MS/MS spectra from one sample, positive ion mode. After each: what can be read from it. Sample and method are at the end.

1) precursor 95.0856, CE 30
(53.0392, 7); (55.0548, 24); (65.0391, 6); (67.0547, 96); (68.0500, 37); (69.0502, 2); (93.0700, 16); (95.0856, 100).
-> Losses from the precursor: C2H4 to 67.0547. Small ions: 93.0700 C7H9+, 67.0547 C5H7+. Observed at 54 s.

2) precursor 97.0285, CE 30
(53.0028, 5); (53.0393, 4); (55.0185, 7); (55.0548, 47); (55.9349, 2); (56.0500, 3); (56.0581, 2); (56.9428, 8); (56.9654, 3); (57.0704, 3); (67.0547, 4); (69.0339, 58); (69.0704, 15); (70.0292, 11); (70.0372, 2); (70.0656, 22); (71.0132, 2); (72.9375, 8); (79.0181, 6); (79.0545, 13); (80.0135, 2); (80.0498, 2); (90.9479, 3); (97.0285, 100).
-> Losses from the precursor: CO to 69.0339. Small ions: 79.0181 C5H3O+, 69.0339 C4H5O+. The spectrum may be mixed. Observed at 54 s.

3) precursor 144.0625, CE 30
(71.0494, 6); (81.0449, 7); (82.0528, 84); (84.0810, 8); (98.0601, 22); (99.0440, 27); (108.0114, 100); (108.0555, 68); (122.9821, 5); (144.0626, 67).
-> Small ions: 71.0494 C4H7O+. Observed at 78 s.

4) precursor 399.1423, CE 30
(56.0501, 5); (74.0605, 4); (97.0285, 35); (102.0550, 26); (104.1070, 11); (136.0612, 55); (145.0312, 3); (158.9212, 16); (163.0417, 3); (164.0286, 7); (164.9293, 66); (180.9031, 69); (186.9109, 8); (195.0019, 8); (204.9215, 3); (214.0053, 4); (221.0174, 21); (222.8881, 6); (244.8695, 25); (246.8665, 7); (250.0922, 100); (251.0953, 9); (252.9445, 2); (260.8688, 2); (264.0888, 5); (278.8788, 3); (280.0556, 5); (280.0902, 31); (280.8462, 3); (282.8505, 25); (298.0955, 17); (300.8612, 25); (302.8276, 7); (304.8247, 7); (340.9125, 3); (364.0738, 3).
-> Best ion formula, uncertain: C15H23N6O5S+. This spectrum alone may not be enough to confirm it. Confidence 0.79. Observed at 82 s.
Peak formulas, by exact mass: 56.0501 C3H6N+ | 97.0285 C5H5O2+ | 102.0550 C4H8NO2+ | 104.1070 C5H14NO+ | 250.0922 C10H12N5O3+ loss of C5H11NO2S | 264.0888 C10H18NO5S+ loss of C5H5N5 | 280.0902 C10H12N6O4+• | 298.0955 C11H16N5O3S+ loss of C4H7NO2
Ranked candidates for C15H23N6O5S [M]+: S-adenosyl-L-methionine, C[S+](CCC(N)C(=O)O)CC1OC(n2cnc3c(N)ncnc32)C(O)C1O: 28% | C[S+](CCC(N)C(=O)O)C(O)C1OC(n2cnc3c(N)ncnc32)CC1O: 4% | not listed: 68%

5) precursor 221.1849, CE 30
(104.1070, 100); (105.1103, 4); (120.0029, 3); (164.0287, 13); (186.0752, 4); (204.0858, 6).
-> Small ions: 104.1070 C5H14NO+. Possible markers: 104.1070 (choline). Ranked ion formulas (unconfirmed): C10H25N2O3+ 0.34. Observed at 82 s.

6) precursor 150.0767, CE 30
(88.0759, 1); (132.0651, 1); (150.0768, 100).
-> Best ion formula, uncertain: C6H8N5+. May be an in-source fragment. Observed at 87 s.

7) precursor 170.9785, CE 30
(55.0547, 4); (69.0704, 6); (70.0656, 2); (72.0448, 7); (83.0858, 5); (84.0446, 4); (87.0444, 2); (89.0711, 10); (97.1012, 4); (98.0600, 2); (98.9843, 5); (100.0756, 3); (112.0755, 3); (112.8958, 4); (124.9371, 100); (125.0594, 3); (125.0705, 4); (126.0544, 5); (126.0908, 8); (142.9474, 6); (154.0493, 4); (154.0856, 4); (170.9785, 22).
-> Losses from the precursor: C2H6O to 124.9371. Observed at 89 s.

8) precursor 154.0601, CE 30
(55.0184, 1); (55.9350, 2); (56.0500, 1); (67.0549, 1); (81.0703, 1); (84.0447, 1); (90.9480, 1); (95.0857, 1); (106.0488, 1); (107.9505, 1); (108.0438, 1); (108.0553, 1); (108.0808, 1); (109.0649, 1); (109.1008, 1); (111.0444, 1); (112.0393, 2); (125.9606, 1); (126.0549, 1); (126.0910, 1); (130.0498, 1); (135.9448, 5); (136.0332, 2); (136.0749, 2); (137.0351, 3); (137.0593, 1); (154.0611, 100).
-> Best ion formula, uncertain: C6H8N3O2+. Another ion of the same compound would help confirm this. The spectrum may be mixed. Observed at 133 s.

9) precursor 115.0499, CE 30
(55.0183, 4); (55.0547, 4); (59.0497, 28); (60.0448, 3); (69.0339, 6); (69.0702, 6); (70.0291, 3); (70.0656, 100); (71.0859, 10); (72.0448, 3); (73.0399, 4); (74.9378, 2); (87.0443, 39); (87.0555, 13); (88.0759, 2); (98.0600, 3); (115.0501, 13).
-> Ion C4H7N2O2+, likely [M+H]+ of C4H6N2O2; structure open. The spectrum may be mixed. Observed at 143 s.

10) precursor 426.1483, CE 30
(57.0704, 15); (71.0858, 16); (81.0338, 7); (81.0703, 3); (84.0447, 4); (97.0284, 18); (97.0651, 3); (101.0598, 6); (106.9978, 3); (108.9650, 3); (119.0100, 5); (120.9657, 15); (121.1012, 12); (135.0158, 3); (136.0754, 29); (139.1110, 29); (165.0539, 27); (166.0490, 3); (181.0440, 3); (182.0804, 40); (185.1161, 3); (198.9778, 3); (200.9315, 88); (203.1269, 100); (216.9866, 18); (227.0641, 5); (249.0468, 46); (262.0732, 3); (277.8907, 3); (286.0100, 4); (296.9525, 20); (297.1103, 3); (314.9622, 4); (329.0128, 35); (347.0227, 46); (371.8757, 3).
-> Small ions: 136.0754 C8H10NO+, 121.1012 C9H13+, 101.0598 C5H9O2+, 97.0284 C5H5O2+, 81.0338 C5H5O+, 71.0858 C5H11+, 57.0704 C4H9+. Possible markers: 136.0754 (tyrosine immonium). Observed at 234 s.

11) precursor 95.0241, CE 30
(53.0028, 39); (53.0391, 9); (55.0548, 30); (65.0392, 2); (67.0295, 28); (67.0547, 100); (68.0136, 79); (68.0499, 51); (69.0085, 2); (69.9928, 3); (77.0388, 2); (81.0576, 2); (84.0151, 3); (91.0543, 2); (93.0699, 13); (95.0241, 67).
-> Losses from the precursor: HCN to 68.0136. Small ions: 68.0136 C3H2NO+, 67.0295 C3H3N2+. The spectrum may be mixed. Observed at 271 s.

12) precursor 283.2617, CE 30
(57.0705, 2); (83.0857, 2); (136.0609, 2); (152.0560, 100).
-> Best ion formula, uncertain: C18H35O2+. This spectrum alone may not be enough to confirm it. Much of the strong signal is not assigned to this ion. Observed at 367 s.

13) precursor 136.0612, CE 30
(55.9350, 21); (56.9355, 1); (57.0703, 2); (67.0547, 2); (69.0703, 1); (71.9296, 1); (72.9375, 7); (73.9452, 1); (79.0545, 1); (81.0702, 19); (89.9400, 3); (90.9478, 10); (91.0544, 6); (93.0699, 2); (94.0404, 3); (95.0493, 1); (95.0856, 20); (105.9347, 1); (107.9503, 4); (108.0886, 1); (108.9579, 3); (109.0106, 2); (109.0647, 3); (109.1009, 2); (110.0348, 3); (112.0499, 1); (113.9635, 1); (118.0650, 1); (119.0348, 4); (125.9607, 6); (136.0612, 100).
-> Best ion formula, uncertain: C5H6N5+. The spectrum may be mixed. Observed at 390 s.

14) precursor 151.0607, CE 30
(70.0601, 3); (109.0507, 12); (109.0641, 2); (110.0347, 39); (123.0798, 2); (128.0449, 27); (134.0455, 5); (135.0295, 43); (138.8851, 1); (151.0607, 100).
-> Losses from the precursor: C2H2O to 109.0507. Small ions: 110.0347 C4H4N3O+, 109.0507 C4H5N4+. Observed at 403 s.

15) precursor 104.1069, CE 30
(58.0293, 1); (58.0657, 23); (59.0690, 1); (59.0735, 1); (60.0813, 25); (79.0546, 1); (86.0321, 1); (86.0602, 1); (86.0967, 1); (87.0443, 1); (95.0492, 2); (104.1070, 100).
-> [M]+ of C5H14NO; a weak lead is Choline, C[N+](C)(C)CCO or something close to it. Class: Organonitrogen compounds. Confidence 0.61. Observed at 451 s.
Peak formulas, by exact mass: 58.0657 C3H8N+ loss of C2H6O | 60.0813 C3H10N+ loss of C2H4O | 104.1070 precursor
Ranked candidates for C5H14NO [M]+: Choline, C[N+](C)(C)CCO: 45% | not listed: 55%

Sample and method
Source: Homo sapiens
Sample metadata: genotype: SIRT3 knockdown (shSIRT3); time: 72 h pyruvate deprivation; material: colorectal cancer cells; strain: RKO; method: positive mode, HSS T3 reversed phase; treatment: nicotinamide 10 mM for 6 h, then pyruvate deprivation
Study: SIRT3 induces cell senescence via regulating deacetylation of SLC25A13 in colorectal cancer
